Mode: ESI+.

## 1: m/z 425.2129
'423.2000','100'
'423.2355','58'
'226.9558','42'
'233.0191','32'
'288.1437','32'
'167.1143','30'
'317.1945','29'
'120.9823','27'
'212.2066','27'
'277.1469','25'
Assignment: No confident match or formula. It comes off at 9.5 min.

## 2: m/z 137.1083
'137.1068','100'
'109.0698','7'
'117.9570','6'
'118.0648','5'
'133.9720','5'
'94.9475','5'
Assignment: Ion formula probably C8H13N2+. A better scan would help confirm this. It comes off at 10.0 min.

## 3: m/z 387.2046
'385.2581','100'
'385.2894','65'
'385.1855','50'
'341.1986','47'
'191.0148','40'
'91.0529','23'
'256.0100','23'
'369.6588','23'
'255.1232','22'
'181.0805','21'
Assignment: Neutral losses: CH2O2 to 341.1986. It comes off at 10.0 min.

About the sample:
Species: Homo sapiens
Mass spectrometer: impact
Material: feces
Extract: ethanol-water (9:1)
Clinical group: healthy
Method: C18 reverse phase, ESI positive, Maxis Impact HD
Time: day 18
Title: Malawi Legume Study
MassIVE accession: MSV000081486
